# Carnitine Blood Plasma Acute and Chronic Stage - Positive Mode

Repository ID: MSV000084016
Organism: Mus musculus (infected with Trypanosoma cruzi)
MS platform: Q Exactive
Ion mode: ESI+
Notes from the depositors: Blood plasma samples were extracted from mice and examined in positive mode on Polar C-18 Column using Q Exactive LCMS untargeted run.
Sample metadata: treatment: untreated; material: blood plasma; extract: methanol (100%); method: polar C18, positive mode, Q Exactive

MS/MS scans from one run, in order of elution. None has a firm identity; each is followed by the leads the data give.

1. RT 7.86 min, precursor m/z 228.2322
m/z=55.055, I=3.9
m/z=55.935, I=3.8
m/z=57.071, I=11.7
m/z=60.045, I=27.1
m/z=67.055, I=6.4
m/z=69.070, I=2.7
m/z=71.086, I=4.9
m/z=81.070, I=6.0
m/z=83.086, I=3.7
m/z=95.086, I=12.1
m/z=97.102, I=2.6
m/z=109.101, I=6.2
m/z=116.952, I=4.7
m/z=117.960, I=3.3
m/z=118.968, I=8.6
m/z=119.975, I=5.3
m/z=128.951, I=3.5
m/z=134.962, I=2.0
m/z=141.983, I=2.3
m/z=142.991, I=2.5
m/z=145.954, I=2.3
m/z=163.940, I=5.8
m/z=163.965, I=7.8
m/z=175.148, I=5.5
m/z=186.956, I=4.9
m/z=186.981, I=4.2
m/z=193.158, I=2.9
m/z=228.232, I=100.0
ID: C14H30NO+; most likely C14H29NO as [M+H]+. No structure assigned. (p = 0.85).
Structure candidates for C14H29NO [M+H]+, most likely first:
  N-dodecylacetamide, CCCCCCCCCCCCNC(C)=O (0.47)
  none of these (0.53)
Fragment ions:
  55.055 C4H7+
  57.071 C4H9+
  60.045 C2H6NO+
  67.055 C5H7+
  69.070 C5H9+
  71.086 C5H11+
  81.070 C6H9+
  83.086 C6H11+
  95.086 C7H11+
  97.102 C7H13+
  109.101 C8H13+
  228.232 C14H30NO+ precursor

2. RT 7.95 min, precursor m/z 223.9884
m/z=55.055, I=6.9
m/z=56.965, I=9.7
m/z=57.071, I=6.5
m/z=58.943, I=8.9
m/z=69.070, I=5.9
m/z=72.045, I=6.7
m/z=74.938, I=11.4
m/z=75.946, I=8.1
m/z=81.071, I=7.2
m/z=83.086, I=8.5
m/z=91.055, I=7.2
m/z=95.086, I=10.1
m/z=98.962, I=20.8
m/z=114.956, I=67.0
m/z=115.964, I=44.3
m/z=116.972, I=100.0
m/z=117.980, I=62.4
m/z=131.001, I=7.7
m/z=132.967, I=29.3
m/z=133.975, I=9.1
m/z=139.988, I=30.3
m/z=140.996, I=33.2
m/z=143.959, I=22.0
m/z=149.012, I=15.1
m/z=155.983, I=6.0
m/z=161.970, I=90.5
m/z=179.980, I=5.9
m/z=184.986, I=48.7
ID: Reads as inorganic or metal-containing ion. (p = 0.80)

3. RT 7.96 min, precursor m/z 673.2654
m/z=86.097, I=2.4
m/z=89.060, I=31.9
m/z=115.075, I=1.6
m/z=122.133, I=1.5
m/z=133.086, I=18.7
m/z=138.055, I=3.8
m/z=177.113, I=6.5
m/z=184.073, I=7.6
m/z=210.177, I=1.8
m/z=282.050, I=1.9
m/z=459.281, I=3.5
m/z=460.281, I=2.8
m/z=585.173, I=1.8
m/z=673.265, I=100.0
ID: Low-mass fragments fit 138.055 C7H8NO2+, 133.086 C6H13O3+, 89.060 C4H9O2+, 86.097 C5H12N+. No confident formula. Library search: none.

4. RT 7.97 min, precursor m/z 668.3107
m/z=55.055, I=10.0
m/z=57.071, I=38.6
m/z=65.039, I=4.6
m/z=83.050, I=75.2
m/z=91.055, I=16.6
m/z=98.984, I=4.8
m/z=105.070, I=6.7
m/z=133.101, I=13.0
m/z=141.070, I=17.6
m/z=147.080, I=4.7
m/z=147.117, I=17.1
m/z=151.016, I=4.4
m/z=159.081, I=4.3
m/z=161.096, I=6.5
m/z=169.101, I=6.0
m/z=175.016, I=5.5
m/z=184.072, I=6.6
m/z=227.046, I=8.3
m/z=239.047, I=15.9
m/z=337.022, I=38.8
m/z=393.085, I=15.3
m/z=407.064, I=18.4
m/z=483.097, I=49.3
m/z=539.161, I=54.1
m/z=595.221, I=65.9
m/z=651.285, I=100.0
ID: Mass differences fit NH3 to 651.285. Low-mass fragments fit 147.117 C11H15+, 141.070 C11H9+, 133.101 C10H13+, 105.070 C8H9+, 91.055 C7H7+, 83.050 C5H7O+, 57.071 C4H9+, 55.055 C4H7+. No confident formula. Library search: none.

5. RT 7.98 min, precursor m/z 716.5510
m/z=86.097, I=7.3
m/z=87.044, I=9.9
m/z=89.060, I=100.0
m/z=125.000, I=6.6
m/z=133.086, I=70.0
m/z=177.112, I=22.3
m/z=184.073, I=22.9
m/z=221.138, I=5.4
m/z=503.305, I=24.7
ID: C36H78NO12+; most likely C36H74O12 as [M+NH4]+. No structure assigned. Likely class: Organooxygen compounds. (p = 0.76).
Structure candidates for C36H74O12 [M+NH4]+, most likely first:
  CCCCCCCCCCCCCCOCCOCCOCCOCCOCCOCCOCCOCCOCCOCCOCCO (0.46)
  none of these (0.54)
Fragment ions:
  87.044 C4H7O2+
  89.060 C4H9O2+
  133.086 C6H13O3+
  177.112 C8H17O4+
  184.073 C9H12O4+•
  221.138 C10H21O5+

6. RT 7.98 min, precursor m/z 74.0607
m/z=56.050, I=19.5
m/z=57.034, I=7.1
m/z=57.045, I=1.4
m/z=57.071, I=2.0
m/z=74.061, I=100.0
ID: Best ion formula, uncertain: C3H8NO+. (p = 0.89).
Structure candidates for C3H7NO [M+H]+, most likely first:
  2-aminoprop-2-en-1-ol, C=C(N)CO (0.15)
  N-Methylacetamide, CNC(C)=O (0.11)
  Propanamide, CCC(N)=O (0.09)
  3-aminoprop-2-en-1-ol, NC=CCO (0.08)
  Aminoacetone, CC(=O)CN (0.07)
  none of these (0.50)
Fragment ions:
  56.050 C3H6N+
  57.034 C3H5O+
  74.061 C3H8NO+ precursor

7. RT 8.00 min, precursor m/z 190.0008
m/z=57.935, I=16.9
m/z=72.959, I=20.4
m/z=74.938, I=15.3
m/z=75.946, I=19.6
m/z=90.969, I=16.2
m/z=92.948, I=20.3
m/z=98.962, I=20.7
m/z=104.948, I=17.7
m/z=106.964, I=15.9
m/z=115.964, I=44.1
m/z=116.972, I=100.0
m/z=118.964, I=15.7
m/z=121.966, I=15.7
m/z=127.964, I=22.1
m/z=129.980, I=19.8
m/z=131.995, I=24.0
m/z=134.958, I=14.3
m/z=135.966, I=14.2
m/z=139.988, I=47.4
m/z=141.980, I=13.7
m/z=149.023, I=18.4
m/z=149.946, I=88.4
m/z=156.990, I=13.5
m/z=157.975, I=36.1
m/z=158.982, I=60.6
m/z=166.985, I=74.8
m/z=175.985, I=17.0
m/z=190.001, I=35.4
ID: Reads as inorganic or metal-containing ion. (p = 0.80)

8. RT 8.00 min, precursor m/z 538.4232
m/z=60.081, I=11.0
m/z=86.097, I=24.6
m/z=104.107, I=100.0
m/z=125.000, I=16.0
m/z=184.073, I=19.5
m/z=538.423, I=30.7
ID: C28H61NO6P+; most likely C28H60NO6P as [M+H]+. No structure assigned. (p = 0.88).
Fragment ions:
  60.081 C3H10N+
  86.097 C5H12N+
  104.107 C5H14NO+
  125.000 C2H6O4P+
  184.073 C5H15NO4P+
  538.423 C28H61NO6P+ precursor

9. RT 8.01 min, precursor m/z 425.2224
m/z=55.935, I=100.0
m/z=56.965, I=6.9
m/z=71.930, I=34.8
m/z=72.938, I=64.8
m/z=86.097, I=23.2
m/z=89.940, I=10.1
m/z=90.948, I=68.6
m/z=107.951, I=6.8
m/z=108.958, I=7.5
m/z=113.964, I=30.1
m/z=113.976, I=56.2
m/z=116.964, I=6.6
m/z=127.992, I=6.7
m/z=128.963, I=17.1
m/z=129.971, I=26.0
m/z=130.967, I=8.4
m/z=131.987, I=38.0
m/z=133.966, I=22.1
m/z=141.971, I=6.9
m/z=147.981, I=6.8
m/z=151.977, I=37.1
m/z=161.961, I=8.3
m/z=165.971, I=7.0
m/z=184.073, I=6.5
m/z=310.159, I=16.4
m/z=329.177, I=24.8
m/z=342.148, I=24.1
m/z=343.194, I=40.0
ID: Low-mass fragments fit 86.097 C5H12N+. No confident formula. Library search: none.

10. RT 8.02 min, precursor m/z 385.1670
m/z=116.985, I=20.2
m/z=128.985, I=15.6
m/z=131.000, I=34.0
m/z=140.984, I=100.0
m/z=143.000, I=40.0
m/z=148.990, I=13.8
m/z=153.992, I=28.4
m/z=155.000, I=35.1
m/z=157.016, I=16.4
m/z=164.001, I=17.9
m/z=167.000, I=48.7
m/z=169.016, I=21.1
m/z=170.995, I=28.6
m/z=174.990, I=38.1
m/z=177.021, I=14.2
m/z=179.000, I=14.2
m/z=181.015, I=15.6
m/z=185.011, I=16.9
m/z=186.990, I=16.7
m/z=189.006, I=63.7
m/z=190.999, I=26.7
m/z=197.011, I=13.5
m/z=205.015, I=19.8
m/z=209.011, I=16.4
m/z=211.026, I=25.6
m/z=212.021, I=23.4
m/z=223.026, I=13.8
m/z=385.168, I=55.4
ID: Likely nickel adduct ion: NiC14H35N2O4S+. (p = 0.56)

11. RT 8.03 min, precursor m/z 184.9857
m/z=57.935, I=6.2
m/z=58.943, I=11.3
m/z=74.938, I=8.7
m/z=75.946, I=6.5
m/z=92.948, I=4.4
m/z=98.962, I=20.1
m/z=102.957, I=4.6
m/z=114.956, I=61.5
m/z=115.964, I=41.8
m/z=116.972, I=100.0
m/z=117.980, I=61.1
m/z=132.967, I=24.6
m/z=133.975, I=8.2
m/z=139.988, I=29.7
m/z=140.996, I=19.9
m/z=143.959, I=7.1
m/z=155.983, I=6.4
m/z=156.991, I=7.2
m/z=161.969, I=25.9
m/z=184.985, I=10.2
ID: Reads as inorganic or metal-containing ion. (p = 0.80)

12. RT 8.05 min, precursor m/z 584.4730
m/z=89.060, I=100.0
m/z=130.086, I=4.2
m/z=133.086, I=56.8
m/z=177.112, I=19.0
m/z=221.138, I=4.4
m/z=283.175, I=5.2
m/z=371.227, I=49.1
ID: [M+NH4]+ of C30H62O9; a weak lead is CCCCCCCCCCCCCCOCCOCCOCCOCCOCCOCCOCCOCCO or something close to it. Likely class: Organooxygen compounds. (p = 0.60).
Structure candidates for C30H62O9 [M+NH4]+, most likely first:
  CCCCCCCCCCCCCCOCCOCCOCCOCCOCCOCCOCCOCCO (0.60)
  none of these (0.40)
Fragment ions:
  89.060 C4H9O2+
  133.086 C6H13O3+
  177.112 C8H17O4+
  221.138 C10H21O5+
  283.175 C12H27O7+
  371.227 C16H35O9+

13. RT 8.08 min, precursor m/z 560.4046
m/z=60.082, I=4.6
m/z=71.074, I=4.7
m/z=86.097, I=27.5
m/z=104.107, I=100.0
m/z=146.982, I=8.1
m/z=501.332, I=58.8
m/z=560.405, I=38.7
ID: Likely the lipid LPC O-20:0 (C28H60NO6P, [M+Na]+). (p = 0.78).
Fragment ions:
  60.082 C3H10N+
  86.097 C5H12N+
  104.107 C5H14NO+
  146.982 C2H5NaO4P+
  501.332 C25H51NaO6P+
  560.405 C28H60NNaO6P+ precursor

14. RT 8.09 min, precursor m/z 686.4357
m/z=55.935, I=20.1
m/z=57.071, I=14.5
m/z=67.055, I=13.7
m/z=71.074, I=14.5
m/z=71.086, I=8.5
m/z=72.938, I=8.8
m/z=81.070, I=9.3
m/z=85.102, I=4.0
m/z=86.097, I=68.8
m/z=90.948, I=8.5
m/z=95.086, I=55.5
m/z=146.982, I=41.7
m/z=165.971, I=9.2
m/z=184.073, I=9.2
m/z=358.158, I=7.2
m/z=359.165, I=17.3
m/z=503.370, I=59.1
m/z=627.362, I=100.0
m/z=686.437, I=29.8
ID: Likely the lipid PC 26:1;O (C34H66NO9P, [M+Na]+). (p = 0.81).
Fragment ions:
  57.071 C4H9+
  67.055 C5H7+
  71.086 C5H11+
  81.070 C6H9+
  85.102 C6H13+
  86.097 C5H12N+
  95.086 C7H11+
  146.982 C2H5NaO4P+
  627.362 C31H57NaO9P+
  686.437 C34H66NNaO9P+ precursor

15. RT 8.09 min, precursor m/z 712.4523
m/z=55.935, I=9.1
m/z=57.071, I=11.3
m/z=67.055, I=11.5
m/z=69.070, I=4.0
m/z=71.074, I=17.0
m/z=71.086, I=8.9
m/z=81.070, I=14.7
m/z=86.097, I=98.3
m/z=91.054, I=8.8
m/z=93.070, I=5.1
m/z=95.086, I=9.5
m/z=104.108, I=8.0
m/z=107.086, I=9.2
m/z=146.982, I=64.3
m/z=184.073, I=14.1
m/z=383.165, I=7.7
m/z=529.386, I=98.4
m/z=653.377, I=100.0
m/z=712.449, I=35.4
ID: Best ion formula, uncertain: C36H68NNaO9P+. (p = 0.54).
Fragment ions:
  57.071 C4H9+
  67.055 C5H7+
  69.070 C5H9+
  71.086 C5H11+
  81.070 C6H9+
  86.097 C5H12N+
  91.054 C7H7+
  93.070 C7H9+
  95.086 C7H11+
  104.108 C5H14NO+
  107.086 C8H11+
  146.982 C2H5NaO4P+
  184.073 C9H12O4+•
  712.449 C36H68NNaO9P+ precursor
